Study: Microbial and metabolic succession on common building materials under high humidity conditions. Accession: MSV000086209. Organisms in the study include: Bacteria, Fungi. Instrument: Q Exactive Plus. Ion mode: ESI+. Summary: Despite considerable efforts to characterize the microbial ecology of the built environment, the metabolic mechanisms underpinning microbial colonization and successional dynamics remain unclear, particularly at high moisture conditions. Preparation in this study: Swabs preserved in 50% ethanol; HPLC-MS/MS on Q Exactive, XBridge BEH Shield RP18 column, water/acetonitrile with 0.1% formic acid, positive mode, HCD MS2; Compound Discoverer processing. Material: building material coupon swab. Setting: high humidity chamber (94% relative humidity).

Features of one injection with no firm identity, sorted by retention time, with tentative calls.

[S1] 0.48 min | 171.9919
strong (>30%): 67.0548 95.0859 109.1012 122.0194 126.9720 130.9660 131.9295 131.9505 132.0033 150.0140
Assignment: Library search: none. No formula scored well. Losses from the precursor: CH3NO to 126.9720.

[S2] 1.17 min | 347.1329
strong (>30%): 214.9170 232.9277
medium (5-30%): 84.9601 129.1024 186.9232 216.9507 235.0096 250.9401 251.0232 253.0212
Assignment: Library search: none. No formula scored well. Low-mass fragments fit 129.1024 C6H13N2O+.

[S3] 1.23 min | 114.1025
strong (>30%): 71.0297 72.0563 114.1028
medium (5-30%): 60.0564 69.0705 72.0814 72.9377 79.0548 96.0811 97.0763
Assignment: Assigned ions: 97.0763 C5H9N2+, 72.0814 C4H10N+. Ion formula C5H12N3+; adduct and structure open.
